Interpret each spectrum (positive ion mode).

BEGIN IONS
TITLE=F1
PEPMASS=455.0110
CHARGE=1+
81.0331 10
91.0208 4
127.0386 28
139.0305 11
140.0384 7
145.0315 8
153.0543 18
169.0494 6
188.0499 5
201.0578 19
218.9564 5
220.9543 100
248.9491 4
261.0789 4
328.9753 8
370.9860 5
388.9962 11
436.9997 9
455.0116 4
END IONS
Fragments with one fitting formula: 153.0543 C8H9O3+, 127.0386 C6H7O3+, 81.0331 C5H5O+. Formula: undetermined. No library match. RT 4.6 min.

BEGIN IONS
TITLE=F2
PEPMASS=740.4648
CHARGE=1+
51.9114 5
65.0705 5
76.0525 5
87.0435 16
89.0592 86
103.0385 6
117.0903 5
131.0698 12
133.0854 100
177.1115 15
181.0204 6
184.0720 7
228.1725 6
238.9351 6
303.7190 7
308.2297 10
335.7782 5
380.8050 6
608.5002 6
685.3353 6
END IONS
Likely HO-PEG16-OH, OCCOCCOCCOCCOCCOCCOCCOCCOCCOCCOCCOCCOCCOCCOCCOCCO (C32H66O17, [M+NH4]+). RT 4.6 min.
Assigned peaks: m/z 87.0435 C4H7O2+; m/z 89.0592 C4H9O2+; m/z 103.0385 C4H7O3+; m/z 117.0903 C6H13O2+; m/z 131.0698 C6H11O3+; m/z 133.0854 C6H13O3+; m/z 177.1115 C8H17O4+
Structure candidates for C32H66O17 [M+NH4]+, most likely first: HO-PEG16-OH, OCCOCCOCCOCCOCCOCCOCCOCCOCCOCCOCCOCCOCCOCCOCCOCCO, p=0.80; something else, p=0.20

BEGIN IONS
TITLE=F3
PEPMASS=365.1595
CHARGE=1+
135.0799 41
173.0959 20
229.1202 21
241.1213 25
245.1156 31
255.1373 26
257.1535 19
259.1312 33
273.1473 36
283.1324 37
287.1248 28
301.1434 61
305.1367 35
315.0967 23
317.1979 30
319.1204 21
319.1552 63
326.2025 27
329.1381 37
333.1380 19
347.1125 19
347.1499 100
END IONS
Losses from the precursor: 2 H2O to 329.1381, C2H4O2 to 305.1367, CH2O2 + H2O to 301.1434. Fragments with one fitting formula: 135.0799 C9H11O+. Formula: undetermined. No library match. RT 4.6 min.

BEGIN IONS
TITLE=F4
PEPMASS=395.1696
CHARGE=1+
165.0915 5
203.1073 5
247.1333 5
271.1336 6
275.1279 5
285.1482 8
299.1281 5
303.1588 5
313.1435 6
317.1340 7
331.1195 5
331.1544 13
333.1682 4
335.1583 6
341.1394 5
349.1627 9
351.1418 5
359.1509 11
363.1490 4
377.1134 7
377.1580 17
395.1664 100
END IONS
Tentative composition C20H27O8+. RT 4.7 min.

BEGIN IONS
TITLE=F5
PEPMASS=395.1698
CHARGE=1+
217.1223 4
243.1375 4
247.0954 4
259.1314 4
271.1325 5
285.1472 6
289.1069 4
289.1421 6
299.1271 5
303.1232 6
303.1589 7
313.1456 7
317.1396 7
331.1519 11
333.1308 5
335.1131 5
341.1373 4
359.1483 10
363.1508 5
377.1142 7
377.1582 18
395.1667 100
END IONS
Tentative composition C20H27O8+. RT 4.7 min.
Assigned peaks: m/z 217.1223 C14H17O2+; m/z 243.1375 C16H19O2+; m/z 247.0954 C14H15O4+; m/z 259.1314 C16H19O3+; m/z 271.1325 C17H19O3+; m/z 285.1472 C18H21O3+; m/z 289.1421 C17H21O4+; m/z 299.1271 C18H19O4+ (loss of C2H8O4); m/z 331.1519 C19H23O5+ (loss of CH2O2 + H2O); m/z 341.1373 C20H21O5+ (loss of 3 H2O); m/z 359.1483 C20H23O6+ (loss of 2 H2O); m/z 377.1582 C20H25O7+ (loss of H2O); m/z 395.1667 C20H27O8+ (precursor)

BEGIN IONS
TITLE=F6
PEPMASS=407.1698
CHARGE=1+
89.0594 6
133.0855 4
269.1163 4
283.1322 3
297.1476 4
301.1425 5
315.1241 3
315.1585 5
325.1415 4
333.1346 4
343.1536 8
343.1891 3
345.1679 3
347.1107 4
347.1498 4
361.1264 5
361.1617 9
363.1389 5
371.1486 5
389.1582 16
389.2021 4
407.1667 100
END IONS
Ion C21H27O8+, likely [M+H]+ of C21H26O8; structure open. RT 4.7 min.
Assigned peaks: m/z 89.0594 C4H9O2+; m/z 133.0855 C6H13O3+; m/z 269.1163 C17H17O3+; m/z 283.1322 C18H19O3+; m/z 297.1476 C19H21O3+; m/z 301.1425 C18H21O4+; m/z 315.1585 C19H23O4+ (loss of C2H4O4); m/z 325.1415 C20H21O4+ (loss of CH6O4); m/z 343.1536 C20H23O5+ (loss of CH2O2 + H2O); m/z 345.1679 C20H25O5+ (loss of CH2O3); m/z 347.1107 C18H19O7+ (loss of C3H8O); m/z 361.1264 C19H21O7+ (loss of C2H6O); m/z 389.1582 C21H25O7+ (loss of H2O); m/z 407.1667 C21H27O8+ (precursor)

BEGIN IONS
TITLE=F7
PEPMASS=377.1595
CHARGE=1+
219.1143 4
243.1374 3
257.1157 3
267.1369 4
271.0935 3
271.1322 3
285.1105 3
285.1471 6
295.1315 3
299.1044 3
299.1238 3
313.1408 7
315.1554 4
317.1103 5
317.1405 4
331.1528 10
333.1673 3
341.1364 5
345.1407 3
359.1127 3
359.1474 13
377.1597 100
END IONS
Ion C20H25O7+, likely [M+H]+ of C20H24O7; structure open. RT 4.8 min.
Assigned peaks: m/z 243.1374 C16H19O2+; m/z 257.1157 C16H17O3+; m/z 267.1369 C18H19O2+; m/z 271.1322 C17H19O3+; m/z 285.1105 C17H17O4+ (loss of C3H8O3); m/z 285.1471 C18H21O3+ (loss of C2H4O4); m/z 295.1315 C19H19O3+ (loss of CH6O4); m/z 331.1528 C19H23O5+ (loss of CH2O2); m/z 341.1364 C20H21O5+ (loss of 2 H2O); m/z 359.1474 C20H23O6+ (loss of H2O); m/z 377.1597 C20H25O7+ (precursor)

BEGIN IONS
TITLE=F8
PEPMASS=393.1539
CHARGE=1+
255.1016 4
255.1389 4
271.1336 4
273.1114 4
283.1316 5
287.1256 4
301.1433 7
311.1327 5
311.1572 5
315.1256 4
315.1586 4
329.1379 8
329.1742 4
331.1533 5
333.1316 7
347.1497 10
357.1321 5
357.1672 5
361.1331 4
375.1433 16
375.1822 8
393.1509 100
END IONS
Ion C20H25O8+, likely [M+H]+ of C20H24O8; structure open. RT 4.8 min.

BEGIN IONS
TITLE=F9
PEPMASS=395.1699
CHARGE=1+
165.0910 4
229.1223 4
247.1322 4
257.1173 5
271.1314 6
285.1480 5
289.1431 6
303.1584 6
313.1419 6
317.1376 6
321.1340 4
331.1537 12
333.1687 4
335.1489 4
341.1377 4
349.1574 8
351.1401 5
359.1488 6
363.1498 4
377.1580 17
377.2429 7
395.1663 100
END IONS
Ion C20H27O8+, likely [M+H]+ of C20H26O8; structure open. This scan alone may not settle the call. RT 4.9 min.
Assigned peaks: m/z 165.0910 C10H13O2+; m/z 229.1223 C15H17O2+; m/z 247.1322 C15H19O3+; m/z 271.1314 C17H19O3+; m/z 285.1480 C18H21O3+; m/z 289.1431 C17H21O4+; m/z 303.1584 C18H23O4+ (loss of C2H4O4); m/z 313.1419 C19H21O4+ (loss of CH6O4); m/z 317.1376 C18H21O5+ (loss of C2H6O3); m/z 333.1687 C19H25O5+ (loss of CH2O3); m/z 341.1377 C20H21O5+ (loss of 3 H2O); m/z 377.1580 C20H25O7+ (loss of H2O); m/z 395.1663 C20H27O8+ (precursor)

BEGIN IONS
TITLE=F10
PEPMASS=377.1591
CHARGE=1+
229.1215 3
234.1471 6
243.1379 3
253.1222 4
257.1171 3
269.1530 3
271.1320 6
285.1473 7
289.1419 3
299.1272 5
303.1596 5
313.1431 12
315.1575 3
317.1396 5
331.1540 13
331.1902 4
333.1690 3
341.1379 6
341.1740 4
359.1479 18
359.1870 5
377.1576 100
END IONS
Ion C20H25O7+, likely [M+H]+ of C20H24O7; structure open. RT 5.0 min.
Assigned peaks: m/z 229.1215 C15H17O2+; m/z 243.1379 C16H19O2+; m/z 253.1222 C17H17O2+; m/z 257.1171 C16H17O3+; m/z 269.1530 C18H21O2+; m/z 271.1320 C17H19O3+; m/z 285.1473 C18H21O3+ (loss of C2H4O4); m/z 289.1419 C17H21O4+ (loss of C3H4O3); m/z 299.1272 C18H19O4+ (loss of C2H6O3); m/z 313.1431 C19H21O4+ (loss of CH2O2 + H2O); m/z 315.1575 C19H23O4+ (loss of CH2O3); m/z 333.1690 C19H25O5+ (loss of CO2); m/z 341.1379 C20H21O5+ (loss of 2 H2O); m/z 359.1479 C20H23O6+ (loss of H2O); m/z 377.1576 C20H25O7+ (precursor)

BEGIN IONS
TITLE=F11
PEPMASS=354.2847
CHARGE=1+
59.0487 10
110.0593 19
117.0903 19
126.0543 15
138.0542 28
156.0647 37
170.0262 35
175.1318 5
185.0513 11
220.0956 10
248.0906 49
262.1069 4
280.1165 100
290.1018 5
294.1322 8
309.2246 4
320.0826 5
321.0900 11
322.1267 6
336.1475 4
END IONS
Ion formula C17H40NO6+; adduct and structure open. This scan alone may not settle the call. Some main peaks are unassigned, so the spectrum may be mixed. RT 5.0 min.

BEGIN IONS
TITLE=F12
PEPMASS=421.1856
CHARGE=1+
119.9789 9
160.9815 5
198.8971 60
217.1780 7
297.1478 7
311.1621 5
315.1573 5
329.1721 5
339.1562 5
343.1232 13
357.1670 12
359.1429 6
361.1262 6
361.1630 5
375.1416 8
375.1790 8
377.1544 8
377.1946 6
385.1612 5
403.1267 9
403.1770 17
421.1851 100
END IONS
Ion C22H29O8+, likely [M+H]+ of C22H28O8; structure open. RT 5.1 min.

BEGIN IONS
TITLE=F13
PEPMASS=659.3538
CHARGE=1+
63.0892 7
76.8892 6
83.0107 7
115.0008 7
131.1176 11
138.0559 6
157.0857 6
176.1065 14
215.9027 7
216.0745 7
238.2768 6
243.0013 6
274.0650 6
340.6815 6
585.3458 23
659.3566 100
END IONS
Fragments with one fitting formula: 157.0857 C8H13O3+, 131.1176 C6H15N2O+. Formula: undetermined. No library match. RT 5.3 min.

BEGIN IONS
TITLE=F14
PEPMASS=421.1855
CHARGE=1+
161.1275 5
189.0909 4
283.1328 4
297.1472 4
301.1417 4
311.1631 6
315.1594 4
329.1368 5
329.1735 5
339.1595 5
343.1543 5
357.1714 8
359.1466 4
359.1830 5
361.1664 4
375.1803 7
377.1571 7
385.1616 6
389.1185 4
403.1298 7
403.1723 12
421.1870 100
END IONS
Losses from the precursor: H2O to 403.1723. Fragments with one fitting formula: 161.1275 C7H17N2O2+. Formula: undetermined. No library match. RT 5.3 min.

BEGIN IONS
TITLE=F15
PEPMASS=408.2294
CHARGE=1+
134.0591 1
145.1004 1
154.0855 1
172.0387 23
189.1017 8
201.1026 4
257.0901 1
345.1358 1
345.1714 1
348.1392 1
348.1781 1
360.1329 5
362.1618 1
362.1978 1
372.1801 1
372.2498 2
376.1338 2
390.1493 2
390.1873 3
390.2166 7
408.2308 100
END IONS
Losses from the precursor: H2O to 390.2166. Fragments with one fitting formula: 154.0855 C8H12NO2+, 145.1004 C11H13+. Formula candidates: C24H30N3O3+ 0.11. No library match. RT 5.3 min.

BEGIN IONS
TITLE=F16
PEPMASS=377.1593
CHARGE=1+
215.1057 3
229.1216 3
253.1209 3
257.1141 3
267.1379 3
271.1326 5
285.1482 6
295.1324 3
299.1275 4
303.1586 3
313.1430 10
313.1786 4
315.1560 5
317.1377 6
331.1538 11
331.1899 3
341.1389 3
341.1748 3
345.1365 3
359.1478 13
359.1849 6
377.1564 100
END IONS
Ion C20H25O7+, likely [M+H]+ of C20H24O7; structure open. RT 5.4 min.
Assigned peaks: m/z 215.1057 C14H15O2+; m/z 229.1216 C15H17O2+; m/z 253.1209 C17H17O2+; m/z 271.1326 C17H19O3+; m/z 285.1482 C18H21O3+ (loss of C2H4O4); m/z 295.1324 C19H19O3+ (loss of CH6O4); m/z 299.1275 C18H19O4+ (loss of C2H6O3); m/z 303.1586 C18H23O4+ (loss of C2H2O3); m/z 313.1430 C19H21O4+ (loss of CH2O2 + H2O); m/z 317.1377 C18H21O5+ (loss of C2H4O2); m/z 359.1478 C20H23O6+ (loss of H2O); m/z 377.1564 C20H25O7+ (precursor)

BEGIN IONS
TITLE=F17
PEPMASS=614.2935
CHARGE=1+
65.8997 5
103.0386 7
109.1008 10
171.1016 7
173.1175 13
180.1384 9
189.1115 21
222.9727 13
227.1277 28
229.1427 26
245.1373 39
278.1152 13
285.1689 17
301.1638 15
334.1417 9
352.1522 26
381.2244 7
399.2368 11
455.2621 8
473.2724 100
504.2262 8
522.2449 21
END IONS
Ion C26H49NO13P+, likely [M+H]+ of C26H48NO13P; structure open. RT 5.5 min.
Assigned peaks: m/z 103.0386 C4H7O3+; m/z 109.1008 C8H13+; m/z 171.1016 C9H15O3+; m/z 173.1175 C9H17O3+; m/z 180.1384 C11H18NO+; m/z 189.1115 C9H17O4+; m/z 227.1277 C12H19O4+; m/z 229.1427 C12H21O4+; m/z 245.1373 C12H21O5+; m/z 285.1689 C15H25O5+; m/z 301.1638 C15H25O6+; m/z 334.1417 C21H20NO3+; m/z 399.2368 C21H35O7+; m/z 455.2621 C24H39O8+; m/z 473.2724 C24H41O9+; m/z 522.2449 C23H41NO10P+ (loss of C3H8O3)

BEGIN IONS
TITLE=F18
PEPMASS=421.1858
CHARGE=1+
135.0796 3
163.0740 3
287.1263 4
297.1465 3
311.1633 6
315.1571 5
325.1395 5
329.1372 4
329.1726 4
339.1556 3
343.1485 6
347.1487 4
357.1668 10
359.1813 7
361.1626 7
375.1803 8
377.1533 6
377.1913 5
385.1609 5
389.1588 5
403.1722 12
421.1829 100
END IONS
Ion C22H29O8+, likely [M+H]+ of C22H28O8; structure open. RT 5.6 min.
Assigned peaks: m/z 135.0796 C9H11O+; m/z 163.0740 C10H11O2+; m/z 287.1263 C17H19O4+; m/z 297.1465 C19H21O3+; m/z 311.1633 C20H23O3+; m/z 315.1571 C19H23O4+; m/z 329.1372 C19H21O5+ (loss of C3H8O3); m/z 329.1726 C20H25O4+ (loss of C2H4O4); m/z 361.1626 C20H25O6+ (loss of C2H4O2); m/z 389.1588 C21H25O7+ (loss of CH4O); m/z 421.1829 C22H29O8+ (precursor)

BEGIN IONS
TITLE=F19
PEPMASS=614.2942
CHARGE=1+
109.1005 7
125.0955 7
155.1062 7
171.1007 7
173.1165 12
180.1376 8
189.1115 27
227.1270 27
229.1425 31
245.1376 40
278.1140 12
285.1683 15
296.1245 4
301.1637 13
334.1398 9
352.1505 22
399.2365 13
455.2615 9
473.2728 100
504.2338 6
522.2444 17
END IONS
Ion C26H49NO13P+, likely [M+H]+ of C26H48NO13P; structure open. RT 5.6 min.
Assigned peaks: m/z 109.1005 C8H13+; m/z 125.0955 C8H13O+; m/z 155.1062 C9H15O2+; m/z 171.1007 C9H15O3+; m/z 173.1165 C9H17O3+; m/z 180.1376 C11H18NO+; m/z 189.1115 C9H17O4+; m/z 227.1270 C12H19O4+; m/z 229.1425 C12H21O4+; m/z 245.1376 C12H21O5+; m/z 278.1140 C11H21NO5P+; m/z 285.1683 C15H25O5+; m/z 296.1245 C11H23NO6P+; m/z 301.1637 C15H25O6+; m/z 334.1398 C14H25NO6P+; m/z 352.1505 C14H27NO7P+; m/z 399.2365 C21H35O7+; m/z 455.2615 C24H39O8+; m/z 473.2728 C24H41O9+; m/z 504.2338 C23H39NO9P+; m/z 522.2444 C23H41NO10P+ (loss of C3H8O3)

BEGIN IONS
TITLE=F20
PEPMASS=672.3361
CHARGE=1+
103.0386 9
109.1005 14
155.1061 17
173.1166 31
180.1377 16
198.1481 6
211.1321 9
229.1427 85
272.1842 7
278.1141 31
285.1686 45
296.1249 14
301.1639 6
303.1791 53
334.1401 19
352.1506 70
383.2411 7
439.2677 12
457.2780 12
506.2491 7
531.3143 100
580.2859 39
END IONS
Ion C29H55NO14P+, likely [M+H]+ of C29H54NO14P; structure open. RT 5.7 min.
Assigned peaks: m/z 103.0386 C4H7O3+; m/z 109.1005 C8H13+; m/z 155.1061 C9H15O2+; m/z 173.1166 C9H17O3+; m/z 180.1377 C11H18NO+; m/z 198.1481 C11H20NO2+; m/z 211.1321 C12H19O3+; m/z 229.1427 C12H21O4+; m/z 272.1842 C14H26NO4+; m/z 278.1141 C11H21NO5P+; m/z 285.1686 C15H25O5+; m/z 296.1249 C11H23NO6P+; m/z 301.1639 C15H25O6+; m/z 303.1791 C15H27O6+; m/z 334.1401 C14H25NO6P+; m/z 352.1506 C14H27NO7P+; m/z 383.2411 C21H35O6+; m/z 439.2677 C24H39O7+; m/z 457.2780 C24H41O8+; m/z 506.2491 C23H41NO9P+; m/z 531.3143 C27H47O10+; m/z 580.2859 C26H47NO11P+ (loss of C3H8O3)

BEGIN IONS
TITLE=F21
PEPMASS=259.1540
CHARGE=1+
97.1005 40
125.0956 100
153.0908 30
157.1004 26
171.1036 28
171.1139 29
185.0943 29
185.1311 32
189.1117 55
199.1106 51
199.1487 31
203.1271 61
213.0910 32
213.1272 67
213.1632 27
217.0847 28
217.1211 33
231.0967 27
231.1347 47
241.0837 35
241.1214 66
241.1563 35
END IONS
Ion formula C13H23O5+; adduct and structure open. This scan alone may not settle the call. RT 5.7 min.

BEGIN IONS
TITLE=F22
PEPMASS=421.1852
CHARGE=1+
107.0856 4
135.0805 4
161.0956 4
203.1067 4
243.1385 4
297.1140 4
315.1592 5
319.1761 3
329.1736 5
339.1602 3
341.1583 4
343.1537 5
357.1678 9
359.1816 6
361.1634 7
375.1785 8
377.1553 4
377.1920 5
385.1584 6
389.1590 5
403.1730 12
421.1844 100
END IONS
Tentative composition C22H29O8+. RT 5.7 min.
Assigned peaks: m/z 107.0856 C8H11+; m/z 135.0805 C9H11O+; m/z 161.0956 C11H13O+; m/z 203.1067 C13H15O2+; m/z 329.1736 C20H25O4+ (loss of C2H4O4); m/z 341.1583 C17H25O7+ (loss of C5H4O); m/z 357.1678 C21H25O5+ (loss of CH2O2 + H2O); m/z 361.1634 C20H25O6+ (loss of C2H4O2); m/z 375.1785 C21H27O6+ (loss of CH2O2); m/z 389.1590 C21H25O7+ (loss of CH4O); m/z 403.1730 C22H27O7+ (loss of H2O); m/z 421.1844 C22H29O8+ (precursor)

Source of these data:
Source given for the study: environmental samples
Acquired on: LTQ Orbitrap Elite
Preparation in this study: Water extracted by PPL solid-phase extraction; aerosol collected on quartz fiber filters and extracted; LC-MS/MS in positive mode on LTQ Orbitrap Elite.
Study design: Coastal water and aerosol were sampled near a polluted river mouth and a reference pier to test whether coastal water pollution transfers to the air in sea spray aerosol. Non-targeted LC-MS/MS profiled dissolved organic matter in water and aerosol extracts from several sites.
Material: seawater or river water
Latitude and longitude as deposited: 32.87 N, 117.26 W
Setting: surf zone
Extract: PPL solid-phase extraction
Method: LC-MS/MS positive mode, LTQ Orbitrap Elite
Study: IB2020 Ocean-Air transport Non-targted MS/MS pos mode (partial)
